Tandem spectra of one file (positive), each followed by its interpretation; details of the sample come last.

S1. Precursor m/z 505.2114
strong (>30%): 70.065 [C4H8N+] 263.139 [C14H19N2O3+]
medium (5-30%): 167.082 [C8H11N2O2+] 264.141 104.054 84.044 [C4H6NO+] 56.049 [C3H6N+] 116.071 [C5H10NO2+] 86.096 [C5H12N+]
weak (<5%): 110.072 [C5H8N3+]
ID: Tentative composition C24H33N4O6S+. RT = 9.8 min

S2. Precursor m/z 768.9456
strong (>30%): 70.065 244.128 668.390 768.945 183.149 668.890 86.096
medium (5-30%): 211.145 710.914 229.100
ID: By mass alone: 86.096 C5H12N+, 70.065 C4H8N+. Formula: undetermined. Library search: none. RT = 10.3 min

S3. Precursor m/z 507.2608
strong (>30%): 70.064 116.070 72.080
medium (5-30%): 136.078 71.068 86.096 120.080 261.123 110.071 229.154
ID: By mass alone: 120.080 C8H10N+, 110.071 C5H8N3+, 86.096 C5H12N+, 72.080 C4H10N+. Formula: undetermined. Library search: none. RT = 10.1 min

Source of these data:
Species: Pseudomonas aeruginosa
Instrument: timsTOF Pro
Preparation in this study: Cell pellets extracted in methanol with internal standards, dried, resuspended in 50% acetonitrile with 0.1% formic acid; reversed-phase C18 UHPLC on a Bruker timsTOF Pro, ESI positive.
This injection: time: grown to OD600 about 2; medium: LB medium; material: bacterial cell pellet; extract: methanol; method: reversed-phase C18 LC-MS, ESI positive, timsTOF Pro; strain: isolate CH2860
Title: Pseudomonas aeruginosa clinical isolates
Keywords: Pseudomonas aeruginosa
